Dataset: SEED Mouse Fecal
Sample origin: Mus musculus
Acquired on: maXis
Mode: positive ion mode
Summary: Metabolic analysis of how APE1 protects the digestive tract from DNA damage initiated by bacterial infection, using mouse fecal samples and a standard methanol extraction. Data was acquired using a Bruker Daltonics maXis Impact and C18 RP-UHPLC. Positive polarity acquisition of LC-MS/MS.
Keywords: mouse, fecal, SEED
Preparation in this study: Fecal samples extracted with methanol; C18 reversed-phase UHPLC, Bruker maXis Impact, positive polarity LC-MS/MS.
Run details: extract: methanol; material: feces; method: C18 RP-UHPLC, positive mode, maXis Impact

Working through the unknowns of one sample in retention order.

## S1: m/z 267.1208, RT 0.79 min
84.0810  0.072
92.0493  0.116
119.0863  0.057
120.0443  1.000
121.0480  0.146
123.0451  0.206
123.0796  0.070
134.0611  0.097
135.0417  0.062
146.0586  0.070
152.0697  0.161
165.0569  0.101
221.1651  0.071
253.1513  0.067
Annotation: Best ion formula, uncertain: C12H20NaO5+. The call may need more than this one scan.
Annotated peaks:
- 165.0569: C9H9O3+ loss of C3H11NaO2
- 135.0417: C6H8NaO2+ loss of C6H12O3
- 123.0451: C7H7O2+ loss of C5H13NaO3
- 119.0863: C9H11+ loss of C3H9NaO5

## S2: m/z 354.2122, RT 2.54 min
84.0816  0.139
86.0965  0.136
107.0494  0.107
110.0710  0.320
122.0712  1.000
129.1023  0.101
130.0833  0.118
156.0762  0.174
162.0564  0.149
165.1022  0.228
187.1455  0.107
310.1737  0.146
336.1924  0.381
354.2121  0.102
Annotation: Low-mass fragments fit 86.0965 C5H12N+, 84.0816 C5H10N+. No confident formula. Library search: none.

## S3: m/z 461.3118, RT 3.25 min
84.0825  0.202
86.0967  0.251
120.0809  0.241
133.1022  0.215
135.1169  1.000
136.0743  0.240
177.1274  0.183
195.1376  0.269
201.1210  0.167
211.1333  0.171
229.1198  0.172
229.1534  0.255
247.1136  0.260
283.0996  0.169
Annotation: Low-mass fragments fit 86.0967 C5H12N+, 84.0825 C5H10N+. No confident formula. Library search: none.

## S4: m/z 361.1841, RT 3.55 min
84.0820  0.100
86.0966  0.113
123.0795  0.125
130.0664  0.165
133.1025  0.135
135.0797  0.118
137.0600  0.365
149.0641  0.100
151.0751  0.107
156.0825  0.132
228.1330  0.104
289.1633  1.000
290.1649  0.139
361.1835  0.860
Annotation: Low-mass fragments fit 133.1025 C10H13+, 130.0664 C9H8N+, 86.0966 C5H12N+, 84.0820 C5H10N+. No confident formula. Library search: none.

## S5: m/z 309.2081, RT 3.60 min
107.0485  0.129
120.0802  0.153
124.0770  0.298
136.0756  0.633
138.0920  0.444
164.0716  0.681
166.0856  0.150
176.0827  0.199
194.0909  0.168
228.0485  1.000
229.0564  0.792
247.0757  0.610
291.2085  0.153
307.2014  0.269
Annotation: No confident formula. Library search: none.

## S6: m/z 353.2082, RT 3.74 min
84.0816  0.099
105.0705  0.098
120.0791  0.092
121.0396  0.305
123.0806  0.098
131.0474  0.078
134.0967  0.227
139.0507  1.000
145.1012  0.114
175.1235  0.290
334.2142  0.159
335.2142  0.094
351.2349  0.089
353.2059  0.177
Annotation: Low-mass fragments fit 84.0816 C5H10N+. Candidate ion formulas, none certain: C18H29N2O5+ (score 0.24, explains 79%). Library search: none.

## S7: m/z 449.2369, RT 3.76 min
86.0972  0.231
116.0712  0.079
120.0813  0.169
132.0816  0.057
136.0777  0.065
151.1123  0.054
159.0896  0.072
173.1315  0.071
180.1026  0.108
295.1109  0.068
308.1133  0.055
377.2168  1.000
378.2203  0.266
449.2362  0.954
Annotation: Low-mass fragments fit 116.0712 C5H10NO2+, 86.0972 C5H12N+. No confident formula. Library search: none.

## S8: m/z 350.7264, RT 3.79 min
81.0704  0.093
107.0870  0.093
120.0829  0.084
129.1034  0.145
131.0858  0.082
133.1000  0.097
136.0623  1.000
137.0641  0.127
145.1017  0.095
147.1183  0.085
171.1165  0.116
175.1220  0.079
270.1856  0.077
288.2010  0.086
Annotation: Low-mass fragments fit 107.0870 C8H11+. No confident formula. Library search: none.

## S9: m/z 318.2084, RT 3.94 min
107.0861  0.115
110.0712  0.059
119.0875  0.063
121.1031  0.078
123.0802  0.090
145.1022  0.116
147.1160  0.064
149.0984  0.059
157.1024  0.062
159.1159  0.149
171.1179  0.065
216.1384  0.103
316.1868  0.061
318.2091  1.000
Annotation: Best ion formula, uncertain: C19H28NO3+.
Annotated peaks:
- 318.2091: precursor
- 216.1384: C14H18NO+ loss of C5H10O2
- 171.1179: C13H15+ loss of C6H13NO3
- 159.1159: C12H15+ loss of C7H13NO3
- 157.1024: C12H13+ loss of C7H15NO3
- 149.0984: C10H13O+ loss of C9H15NO2
- 147.1160: C11H15+ loss of C8H13NO3
- 145.1022: C11H13+ loss of C8H15NO3
- 123.0802: C8H11O+ loss of C11H17NO2
- 121.1031: C9H13+ loss of C10H15NO3
- 119.0875: C9H11+ loss of C10H17NO3
- 107.0861: C8H11+

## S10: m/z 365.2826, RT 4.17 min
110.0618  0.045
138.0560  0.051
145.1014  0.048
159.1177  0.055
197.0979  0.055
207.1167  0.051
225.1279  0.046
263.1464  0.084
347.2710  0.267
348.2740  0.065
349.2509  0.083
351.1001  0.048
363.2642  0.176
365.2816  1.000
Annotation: Losses from the precursor: H2O to 347.2710. No confident formula. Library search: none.

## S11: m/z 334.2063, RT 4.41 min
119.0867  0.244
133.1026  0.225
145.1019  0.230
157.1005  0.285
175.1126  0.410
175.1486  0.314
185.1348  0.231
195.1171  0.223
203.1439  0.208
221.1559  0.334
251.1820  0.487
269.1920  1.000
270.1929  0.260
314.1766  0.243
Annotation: Best ion formula, uncertain: C19H28NO4+. A better scan would help confirm this.
Annotated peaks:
- 221.1559: C14H21O2+ loss of C5H7NO2
- 203.1439: C14H19O+ loss of C5H9NO3
- 185.1348: C14H17+ loss of C5H11NO4
- 175.1486: C13H19+ loss of C6H9NO4
- 175.1126: C12H15O+ loss of C7H13NO3
- 157.1005: C12H13+ loss of C7H15NO4
- 145.1019: C11H13+ loss of C8H15NO4
- 133.1026: C10H13+
- 119.0867: C9H11+

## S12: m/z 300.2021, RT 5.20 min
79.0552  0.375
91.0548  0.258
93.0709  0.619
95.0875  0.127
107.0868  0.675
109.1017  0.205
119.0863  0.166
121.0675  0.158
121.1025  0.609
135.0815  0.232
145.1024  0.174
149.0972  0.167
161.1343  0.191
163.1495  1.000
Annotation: Best ion formula, uncertain: C16H30NO2S+.
Annotated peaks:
- 163.1495: C12H19+ loss of C4H11NO2S
- 161.1343: C12H17+ loss of C4H13NO2S
- 149.0972: C10H13O+ loss of C6H17NOS
- 145.1024: C11H13+ loss of C5H17NO2S
- 135.0815: C9H11O+ loss of C7H19NOS
- 121.1025: C9H13+ loss of C7H17NO2S
- 121.0675: C5H13OS+ loss of C11H17NO
- 119.0863: C9H11+ loss of C7H19NO2S
- 109.1017: C8H13+ loss of C8H17NO2S
- 107.0868: C8H11+ loss of C8H19NO2S
- 95.0875: C7H11+
- 93.0709: C7H9+
- 91.0548: C7H7+
- 79.0552: C6H7+

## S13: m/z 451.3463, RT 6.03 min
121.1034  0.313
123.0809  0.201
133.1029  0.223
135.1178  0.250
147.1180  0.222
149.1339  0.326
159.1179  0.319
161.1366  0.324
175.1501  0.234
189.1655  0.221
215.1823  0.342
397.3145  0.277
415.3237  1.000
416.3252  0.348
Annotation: Best ion formula, uncertain: C27H47O5+.
Annotated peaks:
- 415.3237: C27H43O3+ loss of 2 H2O
- 397.3145: C27H41O2+ loss of 3 H2O
- 215.1823: C16H23+
- 189.1655: C14H21+
- 175.1501: C13H19+
- 159.1179: C12H15+
- 149.1339: C11H17+
- 147.1180: C11H15+
- 135.1178: C10H15+
- 133.1029: C10H13+
- 123.0809: C8H11O+
- 121.1034: C9H13+

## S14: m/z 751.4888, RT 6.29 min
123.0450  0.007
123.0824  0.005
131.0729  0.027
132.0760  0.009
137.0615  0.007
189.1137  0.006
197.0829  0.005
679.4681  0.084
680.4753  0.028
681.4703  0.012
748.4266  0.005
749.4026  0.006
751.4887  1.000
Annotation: Best ion formula, uncertain: C36H72NaO14+. This ion alone may not settle the call.
Annotated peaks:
- 751.4887: precursor
- 197.0829: C10H13O4+
- 189.1137: C9H17O4+
- 137.0615: C8H9O2+
- 131.0729: C6H11O3+
- 123.0824: C8H11O+
- 123.0450: C7H7O2+

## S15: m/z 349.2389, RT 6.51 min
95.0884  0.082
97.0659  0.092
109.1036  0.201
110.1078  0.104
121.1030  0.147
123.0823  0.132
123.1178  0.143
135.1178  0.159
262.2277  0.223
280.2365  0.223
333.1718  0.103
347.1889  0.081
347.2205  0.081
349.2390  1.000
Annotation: Ion C19H34NaO4+, likely [M+Na]+ of C19H34O4; structure open. This ion alone may not settle the call.
Annotated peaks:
- 349.2390: precursor
- 135.1178: C10H15+
- 123.1178: C9H15+
- 123.0823: C8H11O+
- 121.1030: C9H13+
- 109.1036: C8H13+
- 97.0659: C6H9O+

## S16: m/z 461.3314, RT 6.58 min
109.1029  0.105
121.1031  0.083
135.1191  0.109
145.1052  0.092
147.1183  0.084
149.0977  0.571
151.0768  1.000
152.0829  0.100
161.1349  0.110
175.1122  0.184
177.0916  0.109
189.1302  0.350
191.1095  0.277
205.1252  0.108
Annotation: Ion C28H45O5+, likely [M+H]+ of C28H44O5; structure open. A better scan would help confirm this.
Annotated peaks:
- 205.1252: C13H17O2+
- 191.1095: C12H15O2+
- 189.1302: C13H17O+
- 177.0916: C11H13O2+
- 175.1122: C12H15O+
- 161.1349: C12H17+
- 151.0768: C9H11O2+
- 149.0977: C10H13O+
- 147.1183: C11H15+
- 135.1191: C10H15+
- 121.1031: C9H13+
- 109.1029: C8H13+

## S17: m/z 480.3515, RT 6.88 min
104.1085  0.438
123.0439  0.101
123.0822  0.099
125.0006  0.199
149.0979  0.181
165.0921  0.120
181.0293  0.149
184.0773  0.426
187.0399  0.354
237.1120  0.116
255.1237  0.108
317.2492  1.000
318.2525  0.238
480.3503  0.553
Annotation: Tentatively the lipid LPC O-16:1 (C24H50NO6P, [M+H]+). A better scan would help confirm this.
Annotated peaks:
- 480.3503: precursor
- 317.2492: C21H33O2+ loss of C3H18NO4P
- 165.0921: C10H13O2+
- 149.0979: C10H13O+
- 125.0006: C2H6O4P+
- 123.0822: C8H11O+
- 123.0439: C7H7O2+
- 104.1085: C5H14NO+

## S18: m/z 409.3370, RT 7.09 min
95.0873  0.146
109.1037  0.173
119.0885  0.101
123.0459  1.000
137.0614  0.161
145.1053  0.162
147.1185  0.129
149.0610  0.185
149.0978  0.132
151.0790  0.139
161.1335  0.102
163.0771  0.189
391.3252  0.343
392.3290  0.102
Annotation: Best ion formula, uncertain: C25H45O4+. A better scan would help confirm this.
Annotated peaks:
- 391.3252: C25H43O3+ loss of H2O
- 163.0771: C10H11O2+
- 161.1335: C12H17+
- 149.0978: C10H13O+
- 149.0610: C9H9O2+
- 147.1185: C11H15+
- 137.0614: C8H9O2+
- 123.0459: C7H7O2+
- 109.1037: C8H13+
- 95.0873: C7H11+

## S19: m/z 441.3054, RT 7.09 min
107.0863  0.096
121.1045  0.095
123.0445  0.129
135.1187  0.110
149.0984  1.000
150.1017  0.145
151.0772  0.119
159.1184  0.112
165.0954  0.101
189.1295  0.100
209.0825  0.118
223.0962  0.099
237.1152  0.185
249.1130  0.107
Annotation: Best ion formula, uncertain: C28H41O4+. A better scan would help confirm this.
Annotated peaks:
- 249.1130: C14H17O4+ loss of C14H24
- 237.1152: C13H17O4+
- 223.0962: C12H15O4+
- 209.0825: C11H13O4+
- 189.1295: C13H17O+
- 159.1184: C12H15+
- 151.0772: C9H11O2+
- 149.0984: C10H13O+
- 135.1187: C10H15+
- 123.0445: C7H7O2+
- 107.0863: C8H11+
Candidates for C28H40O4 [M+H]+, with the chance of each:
- CC(=O)C1=C(O)C2(CC=C(C)C)CC(CC=C(C)C)C(C)(C)C(CC=C(C)C)(C1=O)C2=O (0.05)
- CC(C)=CCCC(C)=CCC1(CC=C(C)C)C(=O)C(CC=C(C)C)=C(O)C(C(=O)O)=C1C (0.03)
- CC(C)=CCC(=O)C1=C(O)C2(C)CC(CC=C(C)C)C(C)(C)C(CC=C(C)C)(C1=O)C2=O (0.03)
- not listed (0.89)

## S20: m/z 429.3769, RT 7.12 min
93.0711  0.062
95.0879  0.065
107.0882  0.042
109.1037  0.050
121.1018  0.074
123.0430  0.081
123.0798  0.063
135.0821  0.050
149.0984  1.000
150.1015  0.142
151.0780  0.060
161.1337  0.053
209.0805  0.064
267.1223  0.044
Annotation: Composition C29H49O2+; not identified further. A better scan would help confirm this.
Annotated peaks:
- 161.1337: C12H17+
- 151.0780: C9H11O2+
- 149.0984: C10H13O+
- 135.0821: C9H11O+
- 123.0798: C8H11O+
- 123.0430: C7H7O2+
- 121.1018: C9H13+
- 109.1037: C8H13+
- 95.0879: C7H11+
- 93.0711: C7H9+

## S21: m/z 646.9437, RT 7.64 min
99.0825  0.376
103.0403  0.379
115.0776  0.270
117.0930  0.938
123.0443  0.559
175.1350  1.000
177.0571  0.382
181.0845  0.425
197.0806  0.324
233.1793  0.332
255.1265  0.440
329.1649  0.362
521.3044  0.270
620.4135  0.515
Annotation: Low-mass fragments fit 115.0776 C6H11O2+. No confident formula. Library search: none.

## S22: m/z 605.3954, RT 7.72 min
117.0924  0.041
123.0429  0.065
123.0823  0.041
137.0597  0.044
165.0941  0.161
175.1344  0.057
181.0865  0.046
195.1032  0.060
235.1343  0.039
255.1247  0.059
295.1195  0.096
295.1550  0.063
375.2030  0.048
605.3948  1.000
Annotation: Candidate ion formulas, none certain: C32H61O6S2+ (score 0.10, explains 96%). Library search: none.

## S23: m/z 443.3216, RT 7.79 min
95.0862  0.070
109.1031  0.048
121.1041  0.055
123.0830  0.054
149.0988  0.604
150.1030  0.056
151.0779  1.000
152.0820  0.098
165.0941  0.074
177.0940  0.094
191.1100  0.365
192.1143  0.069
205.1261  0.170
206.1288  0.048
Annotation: Tentatively CC(=CCCC1(C)CCc2c(C)c(O)cc(C)c2O1)CCC=C(C)CCCC(C)C(=O)O or a related isomer (C28H42O4, [M+H]+). Class: Prenol lipids.
Annotated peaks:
- 191.1100: C12H15O2+
- 177.0940: C11H13O2+
- 151.0779: C9H11O2+
- 149.0988: C10H13O+
- 123.0830: C8H11O+
- 109.1031: C8H13+
- 95.0862: C7H11+
Candidates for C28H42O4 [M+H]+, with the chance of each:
- CC(=CCCC1(C)CCc2c(C)c(O)cc(C)c2O1)CCC=C(C)CCCC(C)C(=O)O (0.08)
- COc1cc(C)c2c(c1)CCC(C)(CCC=C(C)CCC=C(C)CCCC(C)C(=O)O)O2 (0.08)
- CC(=CCCC1(C)CCc2cc(O)c(C)c(C)c2O1)CCC=C(C)CCCC(C)C(=O)O (in silico) (0.07)
- COC(=O)C(C)CCCC(C)=CCCC(C)=CCCC1(C)CCc2cc(O)cc(C)c2O1 (0.04)
- not listed (0.73)

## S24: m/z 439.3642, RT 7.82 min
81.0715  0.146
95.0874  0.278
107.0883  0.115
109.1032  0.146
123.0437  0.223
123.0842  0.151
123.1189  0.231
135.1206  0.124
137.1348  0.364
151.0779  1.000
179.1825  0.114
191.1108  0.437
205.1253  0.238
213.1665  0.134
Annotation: Best ion formula, uncertain: C30H47O2+. A better scan would help confirm this.
Annotated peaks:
- 213.1665: C16H21+
- 205.1253: C13H17O2+
- 179.1825: C13H23+
- 151.0779: C9H11O2+
- 137.1348: C10H17+
- 123.1189: C9H15+
- 123.0437: C7H7O2+
- 109.1032: C8H13+
- 95.0874: C7H11+
- 81.0715: C6H9+

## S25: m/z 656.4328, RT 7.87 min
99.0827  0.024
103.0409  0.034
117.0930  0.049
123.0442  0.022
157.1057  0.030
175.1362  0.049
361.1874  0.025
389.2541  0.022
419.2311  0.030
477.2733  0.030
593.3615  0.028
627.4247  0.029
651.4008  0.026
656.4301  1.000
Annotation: Low-mass fragments fit 99.0827 C6H11O+. No confident formula. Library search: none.

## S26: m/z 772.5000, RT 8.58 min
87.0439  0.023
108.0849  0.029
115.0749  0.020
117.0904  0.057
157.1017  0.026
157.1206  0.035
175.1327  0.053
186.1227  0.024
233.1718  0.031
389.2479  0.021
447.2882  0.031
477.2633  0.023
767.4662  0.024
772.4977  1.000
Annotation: Low-mass fragments fit 87.0439 C4H7O2+. No confident formula. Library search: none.

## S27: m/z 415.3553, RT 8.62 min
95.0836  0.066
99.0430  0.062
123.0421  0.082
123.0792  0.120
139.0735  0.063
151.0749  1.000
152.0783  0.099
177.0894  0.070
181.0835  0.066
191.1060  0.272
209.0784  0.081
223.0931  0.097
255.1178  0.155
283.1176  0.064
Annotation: Best ion formula, uncertain: C28H47O2+. A better scan would help confirm this.
Annotated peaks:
- 191.1060: C12H15O2+
- 151.0749: C9H11O2+
- 99.0430: C5H7O2+
Candidates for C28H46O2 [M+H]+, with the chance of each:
- CC(C)=CCCC(C)CCCC(C)CCCC1(C)CCc2cc(O)c(C)c(C)c2O1 (0.18)
- CC(C)=CCCC(C)CCCC(C)CCCC1(C)CCc2c(C)c(O)cc(C)c2O1 (0.08)
- not listed (0.74)

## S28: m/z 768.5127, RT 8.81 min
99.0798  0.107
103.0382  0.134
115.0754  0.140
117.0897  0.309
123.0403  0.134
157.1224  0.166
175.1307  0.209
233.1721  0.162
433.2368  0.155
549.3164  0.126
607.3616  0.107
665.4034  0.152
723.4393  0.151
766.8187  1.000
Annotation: Low-mass fragments fit 103.0382 C4H7O3+. No confident formula. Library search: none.

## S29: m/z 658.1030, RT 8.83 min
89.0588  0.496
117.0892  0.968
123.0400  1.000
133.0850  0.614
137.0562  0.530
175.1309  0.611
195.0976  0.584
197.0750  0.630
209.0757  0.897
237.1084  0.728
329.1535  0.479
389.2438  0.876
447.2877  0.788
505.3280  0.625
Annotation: Low-mass fragments fit 89.0588 C4H9O2+. No confident formula. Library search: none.
